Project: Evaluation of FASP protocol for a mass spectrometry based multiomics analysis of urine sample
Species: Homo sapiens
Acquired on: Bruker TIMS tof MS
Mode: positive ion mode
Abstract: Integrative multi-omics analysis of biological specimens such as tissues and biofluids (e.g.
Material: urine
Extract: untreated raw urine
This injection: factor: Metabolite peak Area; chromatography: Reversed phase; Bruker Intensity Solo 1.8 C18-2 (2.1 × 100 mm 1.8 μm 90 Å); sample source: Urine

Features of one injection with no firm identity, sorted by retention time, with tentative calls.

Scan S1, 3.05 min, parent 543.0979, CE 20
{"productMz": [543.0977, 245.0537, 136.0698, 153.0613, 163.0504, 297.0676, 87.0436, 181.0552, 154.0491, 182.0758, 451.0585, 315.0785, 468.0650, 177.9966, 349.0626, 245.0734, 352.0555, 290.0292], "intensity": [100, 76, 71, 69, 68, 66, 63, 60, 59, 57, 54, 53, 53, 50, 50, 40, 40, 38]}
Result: Precursor loses C2H5NO2 to 468.0650. Low-mass fragments fit 87.0436 C4H7O2+. No confident formula. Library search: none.

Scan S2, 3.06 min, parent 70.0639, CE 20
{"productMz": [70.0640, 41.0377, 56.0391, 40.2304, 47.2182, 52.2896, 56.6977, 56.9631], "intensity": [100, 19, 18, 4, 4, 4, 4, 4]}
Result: The ion is C4H8N+. A better scan would help confirm this.

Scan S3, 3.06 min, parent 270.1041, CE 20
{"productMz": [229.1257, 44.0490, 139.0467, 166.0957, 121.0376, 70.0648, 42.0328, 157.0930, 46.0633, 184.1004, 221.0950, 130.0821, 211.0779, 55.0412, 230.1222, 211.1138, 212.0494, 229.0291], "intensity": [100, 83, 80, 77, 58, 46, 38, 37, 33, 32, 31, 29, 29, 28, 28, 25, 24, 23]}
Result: The ion is C9H17N3NaO5+. This ion alone may not settle the call.

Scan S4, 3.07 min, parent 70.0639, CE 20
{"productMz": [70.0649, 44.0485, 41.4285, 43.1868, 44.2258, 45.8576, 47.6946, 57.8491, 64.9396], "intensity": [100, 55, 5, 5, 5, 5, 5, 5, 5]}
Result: The ion is C4H8N+. Possibly formed in the source.

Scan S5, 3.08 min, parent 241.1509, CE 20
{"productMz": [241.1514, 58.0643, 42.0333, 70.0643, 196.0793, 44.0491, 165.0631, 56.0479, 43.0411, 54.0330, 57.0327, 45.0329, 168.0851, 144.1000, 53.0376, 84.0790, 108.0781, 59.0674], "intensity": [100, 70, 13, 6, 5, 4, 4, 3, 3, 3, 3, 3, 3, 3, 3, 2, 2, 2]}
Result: Tentative composition C12H21N2O3+.

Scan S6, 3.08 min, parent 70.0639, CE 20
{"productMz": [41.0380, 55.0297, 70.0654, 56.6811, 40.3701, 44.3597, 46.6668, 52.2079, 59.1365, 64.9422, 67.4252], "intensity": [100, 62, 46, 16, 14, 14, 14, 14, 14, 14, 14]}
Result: The ion is C4H8N+. A better scan would help confirm this. Much of the strong signal is not assigned to this ion.

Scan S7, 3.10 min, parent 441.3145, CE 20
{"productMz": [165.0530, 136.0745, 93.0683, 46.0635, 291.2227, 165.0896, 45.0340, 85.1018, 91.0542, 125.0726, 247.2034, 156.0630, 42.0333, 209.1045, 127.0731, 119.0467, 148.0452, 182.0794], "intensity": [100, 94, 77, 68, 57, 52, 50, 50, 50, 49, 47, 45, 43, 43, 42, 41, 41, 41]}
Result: Low-mass fragments fit 85.1018 C6H13+, 46.0635 C2H8N+, 45.0340 C2H5O+, 42.0333 C2H4N+. No confident formula. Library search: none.

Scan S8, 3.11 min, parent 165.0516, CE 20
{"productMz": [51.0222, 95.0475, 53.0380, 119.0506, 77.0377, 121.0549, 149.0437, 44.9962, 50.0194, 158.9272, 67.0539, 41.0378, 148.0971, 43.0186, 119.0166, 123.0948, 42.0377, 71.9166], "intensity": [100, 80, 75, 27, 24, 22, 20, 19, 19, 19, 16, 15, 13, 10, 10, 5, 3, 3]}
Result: The ion is C9H9O3+. A better scan would help confirm this.
